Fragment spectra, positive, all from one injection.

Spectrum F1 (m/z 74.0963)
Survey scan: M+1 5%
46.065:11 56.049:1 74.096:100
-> Ion formula C4H12N+; adduct and structure open. Likely class: Organonitrogen compounds. (p = 1.00). It comes off at 576 s. CE 50.
Annotated peaks: 46.065 C2H8N+ (C2H4 lost); 74.096 precursor

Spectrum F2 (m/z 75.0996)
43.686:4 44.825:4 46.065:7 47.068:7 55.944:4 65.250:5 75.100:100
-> Ion formula C4H12N+; adduct and structure open. The selected precursor is its M+1 isotope peak. It comes off at 576 s. CE 50.

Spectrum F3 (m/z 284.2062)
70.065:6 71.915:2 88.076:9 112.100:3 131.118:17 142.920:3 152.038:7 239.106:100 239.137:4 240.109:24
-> By mass alone: 131.118 C6H15N2O+, 88.076 C4H10NO+, 70.065 C4H8N+. The spectrum may be mixed. It comes off at 575 s. CE 50.

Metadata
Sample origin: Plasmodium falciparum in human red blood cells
Instrument: Thermo Orbitrap Exploris 240
Treatment: vehicle (DMSO)
Strain: PfD7-GFP
Time: 8 h
Health: infected
Material: red blood cells
This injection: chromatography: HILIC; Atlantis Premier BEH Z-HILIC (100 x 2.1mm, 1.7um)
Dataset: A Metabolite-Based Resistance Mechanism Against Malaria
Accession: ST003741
